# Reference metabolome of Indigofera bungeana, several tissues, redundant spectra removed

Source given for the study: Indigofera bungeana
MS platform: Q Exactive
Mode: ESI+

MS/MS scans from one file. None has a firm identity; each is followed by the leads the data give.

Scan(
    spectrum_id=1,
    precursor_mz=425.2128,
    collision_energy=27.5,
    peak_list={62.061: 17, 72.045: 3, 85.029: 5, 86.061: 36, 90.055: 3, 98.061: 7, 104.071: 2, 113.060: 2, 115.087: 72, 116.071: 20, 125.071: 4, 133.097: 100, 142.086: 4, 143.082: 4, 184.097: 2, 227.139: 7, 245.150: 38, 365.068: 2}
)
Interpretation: Mass differences fit C6H12O6 to 245.150. Fragments with one fitting formula: 133.097 C5H13N2O2+, 116.071 C5H10NO2+, 115.087 C5H11N2O+. Ranked ion formulas (unconfirmed): C17H33N2O10+ (70% of fragment height).

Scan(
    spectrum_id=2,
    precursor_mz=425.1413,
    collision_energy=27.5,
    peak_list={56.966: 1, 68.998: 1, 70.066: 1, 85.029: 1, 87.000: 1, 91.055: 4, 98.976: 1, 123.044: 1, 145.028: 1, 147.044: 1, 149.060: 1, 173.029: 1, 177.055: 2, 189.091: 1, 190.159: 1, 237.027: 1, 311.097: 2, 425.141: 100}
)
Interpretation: Fragments with one fitting formula: 123.044 C7H7O2+, 91.055 C7H7+. Possible markers: 91.055 (benzyl or tropylium).

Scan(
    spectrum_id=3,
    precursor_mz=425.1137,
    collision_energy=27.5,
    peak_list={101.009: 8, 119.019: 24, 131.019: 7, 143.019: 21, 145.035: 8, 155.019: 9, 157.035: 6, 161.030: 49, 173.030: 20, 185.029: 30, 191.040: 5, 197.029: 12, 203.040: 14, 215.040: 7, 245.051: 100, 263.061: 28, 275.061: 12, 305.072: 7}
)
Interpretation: Mass differences fit C6H10O5 to 263.061, C6H12O6 to 245.051.

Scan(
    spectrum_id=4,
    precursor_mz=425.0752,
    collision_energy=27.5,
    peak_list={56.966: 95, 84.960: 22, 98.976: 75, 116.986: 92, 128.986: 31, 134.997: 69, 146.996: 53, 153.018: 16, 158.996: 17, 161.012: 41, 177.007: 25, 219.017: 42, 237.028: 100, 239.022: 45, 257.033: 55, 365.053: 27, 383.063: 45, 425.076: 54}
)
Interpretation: Reads as calcium adduct ion (CaC17H21O10+). Confidence 0.85.

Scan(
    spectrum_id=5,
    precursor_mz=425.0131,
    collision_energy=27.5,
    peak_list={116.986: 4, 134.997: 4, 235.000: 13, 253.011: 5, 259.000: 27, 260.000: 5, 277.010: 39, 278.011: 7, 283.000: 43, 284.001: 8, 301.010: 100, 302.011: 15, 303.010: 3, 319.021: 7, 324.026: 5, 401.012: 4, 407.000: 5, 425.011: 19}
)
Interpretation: Likely metal adduct ion. Confidence 0.53.

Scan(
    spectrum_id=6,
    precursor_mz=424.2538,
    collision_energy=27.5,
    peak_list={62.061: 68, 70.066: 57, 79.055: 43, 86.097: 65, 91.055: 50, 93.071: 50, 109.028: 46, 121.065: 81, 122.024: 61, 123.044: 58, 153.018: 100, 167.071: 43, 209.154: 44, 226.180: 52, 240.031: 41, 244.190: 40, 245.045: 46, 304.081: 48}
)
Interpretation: Mass differences fit C6H12O6 to 244.190. Fragments with one fitting formula: 123.044 C7H7O2+, 121.065 C8H9O+, 109.028 C6H5O2+.

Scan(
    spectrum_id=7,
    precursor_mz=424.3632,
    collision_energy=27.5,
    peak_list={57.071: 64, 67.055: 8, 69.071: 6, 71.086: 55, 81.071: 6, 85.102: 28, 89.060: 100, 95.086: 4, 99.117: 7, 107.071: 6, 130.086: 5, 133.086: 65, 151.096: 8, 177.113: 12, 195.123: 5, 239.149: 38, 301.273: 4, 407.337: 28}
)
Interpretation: Tentatively Laureth-5, CCCCCCCCCCCCOCCOCCOCCOCCOCCO or a related isomer (C22H46O6, [M+NH4]+). Class: Organooxygen compounds. Confidence 0.68.
Peaks:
  m/z 407.337 C22H47O6+
  m/z 239.149 C10H23O6+
  m/z 195.123 C8H19O5+
  m/z 151.096 C6H15O4+
  m/z 107.071 C4H11O3+
  m/z 99.117 C7H15+
  m/z 95.086 C7H11+
  m/z 85.102 C6H13+
  m/z 81.071 C6H9+
  m/z 71.086 C5H11+
  m/z 69.071 C5H9+
  m/z 67.055 C5H7+
  m/z 57.071 C4H9+
Possible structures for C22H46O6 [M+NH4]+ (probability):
  Laureth-5, CCCCCCCCCCCCOCCOCCOCCOCCOCCO: 0.68
  CCCCCC(C)CCCCCOCCOCCOCCOCCOCCO: 0.07
  CCCCCCCCC(C)CCOCCOCCOCCOCCOCCO: 0.06
  CCCCCCC(C)CCCCOCCOCCOCCOCCOCCO: 0.03
  not listed: 0.16

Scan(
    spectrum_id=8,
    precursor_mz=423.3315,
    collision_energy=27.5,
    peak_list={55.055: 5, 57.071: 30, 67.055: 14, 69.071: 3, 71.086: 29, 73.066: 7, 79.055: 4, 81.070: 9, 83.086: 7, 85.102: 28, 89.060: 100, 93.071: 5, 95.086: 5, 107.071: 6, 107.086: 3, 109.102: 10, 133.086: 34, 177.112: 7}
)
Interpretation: Tentatively CCCCCCCCCCOCCOCCOCCOCCOCCOCCO or a related isomer (C22H46O7, [M+H]+). Class: Organooxygen compounds. Confidence 0.58.
Peaks:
  m/z 177.112 C8H17O4+
  m/z 133.086 C6H13O3+
  m/z 109.102 C8H13+
  m/z 107.071 C4H11O3+
  m/z 95.086 C7H11+
  m/z 93.071 C7H9+
  m/z 89.060 C4H9O2+
  m/z 85.102 C6H13+
  m/z 83.086 C6H11+
  m/z 81.070 C6H9+
  m/z 73.066 C4H9O+
  m/z 71.086 C5H11+
  m/z 67.055 C5H7+
  m/z 57.071 C4H9+
  m/z 55.055 C4H7+
Possible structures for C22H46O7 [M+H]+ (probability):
  CCCCCCCCCCOCCOCCOCCOCCOCCOCCO: 0.58
  not listed: 0.42

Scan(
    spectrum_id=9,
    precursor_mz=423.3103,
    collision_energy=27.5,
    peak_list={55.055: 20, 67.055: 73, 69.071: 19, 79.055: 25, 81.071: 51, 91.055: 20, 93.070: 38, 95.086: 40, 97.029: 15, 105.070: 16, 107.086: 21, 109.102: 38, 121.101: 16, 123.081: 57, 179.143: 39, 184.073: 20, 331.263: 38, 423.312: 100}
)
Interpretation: Fragments with one fitting formula: 123.081 C8H11O+, 121.101 C9H13+, 109.102 C8H13+, 107.086 C8H11+, 105.070 C8H9+, 97.029 C5H5O2+, 95.086 C7H11+, 93.070 C7H9+.

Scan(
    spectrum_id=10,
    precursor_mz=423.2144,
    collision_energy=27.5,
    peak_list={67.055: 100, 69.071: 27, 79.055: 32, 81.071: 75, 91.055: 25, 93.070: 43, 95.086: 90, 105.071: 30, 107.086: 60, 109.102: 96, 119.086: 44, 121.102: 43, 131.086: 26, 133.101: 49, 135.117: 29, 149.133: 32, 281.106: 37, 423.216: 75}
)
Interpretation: Fragments with one fitting formula: 149.133 C11H17+, 135.117 C10H15+, 133.101 C10H13+, 131.086 C10H11+, 119.086 C9H11+, 109.102 C8H13+, 107.086 C8H11+, 95.086 C7H11+, 93.070 C7H9+.

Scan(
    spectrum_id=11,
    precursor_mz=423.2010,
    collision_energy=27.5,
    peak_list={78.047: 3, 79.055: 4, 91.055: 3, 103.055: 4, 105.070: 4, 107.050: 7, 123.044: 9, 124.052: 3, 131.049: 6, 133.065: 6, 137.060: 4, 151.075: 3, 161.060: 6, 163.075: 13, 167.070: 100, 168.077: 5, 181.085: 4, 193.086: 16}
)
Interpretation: [M+H]+ of C22H30O8; best candidate, uncertain: 5,5'-Dimethoxysecoisolariciresinol, COc1cc(CC(CO)C(CO)Cc2cc(OC)c(O)c(OC)c2)cc(OC)c1O. Class: Dibenzylbutane lignans. Confidence 0.55.
Peaks:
  m/z 193.086 C11H13O3+
  m/z 181.085 C10H13O3+
  m/z 167.070 C9H11O3+
  m/z 163.075 C10H11O2+
  m/z 161.060 C10H9O2+
  m/z 133.065 C9H9O+
  m/z 131.049 C9H7O+
  m/z 123.044 C7H7O2+
  m/z 107.050 C7H7O+
  m/z 105.070 C8H9+
  m/z 103.055 C8H7+
Possible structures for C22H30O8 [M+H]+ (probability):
  5,5'-Dimethoxysecoisolariciresinol, COc1cc(CC(CO)C(CO)Cc2cc(OC)c(O)c(OC)c2)cc(OC)c1O: 0.55
  COc1cc(CC(O)C(O)CC(O)CCc2cc(OC)c(O)c(OC)c2)ccc1O: 0.04
  not listed: 0.41

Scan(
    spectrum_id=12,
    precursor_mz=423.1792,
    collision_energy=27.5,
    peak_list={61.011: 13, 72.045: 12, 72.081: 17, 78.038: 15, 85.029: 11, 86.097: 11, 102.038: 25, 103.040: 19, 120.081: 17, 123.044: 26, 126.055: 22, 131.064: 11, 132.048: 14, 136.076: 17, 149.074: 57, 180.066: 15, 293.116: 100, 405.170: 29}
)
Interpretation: Ion C17H31N2O8S+, likely [M+H]+ of C17H30N2O8S; structure open. Confidence 0.76.
Peaks:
  m/z 405.170 C17H29N2O7S+
  m/z 293.116 C11H21N2O5S+
  m/z 180.066 C9H10NO3+
  m/z 149.074 C5H13N2OS+
  m/z 136.076 C8H10NO+
  m/z 132.048 C5H10NOS+
  m/z 131.064 C5H11N2S+
  m/z 126.055 C6H8NO2+
  m/z 123.044 C7H7O2+
  m/z 120.081 C8H10N+
  m/z 103.040 C4H7O3+
  m/z 102.038 C4H8NS+
  m/z 86.097 C5H12N+
  m/z 85.029 C4H5O2+
  m/z 78.038 C2H8NS+
  m/z 72.081 C4H10N+
  m/z 72.045 C3H6NO+
  m/z 61.011 C2H5S+

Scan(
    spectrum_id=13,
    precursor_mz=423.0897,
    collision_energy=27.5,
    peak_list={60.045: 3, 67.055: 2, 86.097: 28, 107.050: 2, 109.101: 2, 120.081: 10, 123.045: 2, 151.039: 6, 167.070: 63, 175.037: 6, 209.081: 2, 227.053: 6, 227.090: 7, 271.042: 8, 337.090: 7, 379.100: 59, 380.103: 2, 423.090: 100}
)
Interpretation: Mass differences fit CO2 to 379.100, C3H2O3 to 337.090. Fragments with one fitting formula: 167.070 C9H11O3+, 120.081 C8H10N+. Possible markers: 120.081 (phenylalanine immonium).

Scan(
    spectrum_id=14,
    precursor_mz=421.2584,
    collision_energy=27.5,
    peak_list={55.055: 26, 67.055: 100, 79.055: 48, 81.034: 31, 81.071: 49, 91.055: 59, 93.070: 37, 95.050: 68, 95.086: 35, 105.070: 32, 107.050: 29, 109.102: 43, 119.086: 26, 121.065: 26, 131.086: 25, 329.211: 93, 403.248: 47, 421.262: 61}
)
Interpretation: Mass differences fit H2O to 403.248. Fragments with one fitting formula: 131.086 C10H11+, 121.065 C8H9O+, 119.086 C9H11+, 109.102 C8H13+, 107.050 C7H7O+, 105.070 C8H9+, 95.050 C6H7O+, 93.070 C7H9+.

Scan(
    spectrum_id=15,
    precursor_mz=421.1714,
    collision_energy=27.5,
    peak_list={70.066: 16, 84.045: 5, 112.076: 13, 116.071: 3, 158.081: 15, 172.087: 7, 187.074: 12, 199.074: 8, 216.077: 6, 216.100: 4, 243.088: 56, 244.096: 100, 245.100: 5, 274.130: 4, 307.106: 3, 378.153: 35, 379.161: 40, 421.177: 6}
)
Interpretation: Ion C19H25N4O7+, likely [M+H]+ of C19H24N4O7; structure open. Confidence 0.88.
Peaks:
  m/z 421.177 C19H25N4O7+ precursor
  m/z 379.161 C17H23N4O6+
  m/z 378.153 C17H22N4O6+•
  m/z 244.096 C12H12N4O2+•
  m/z 243.088 C12H11N4O2+
  m/z 216.077 C11H10N3O2+
  m/z 187.074 C10H9N3O+•
  m/z 172.087 C10H10N3+
  m/z 158.081 C7H12NO3+
  m/z 112.076 C6H10NO+
  m/z 84.045 C4H6NO+
  m/z 70.066 C4H8N+
Possible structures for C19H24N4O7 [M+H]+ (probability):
  CC(=O)N1c2cc(C)c(C)cc2N(CC(O)C(O)C(O)CO)c2[nH]c(=O)[nH]c(=O)c21 (in silico): 0.20
  not listed: 0.80
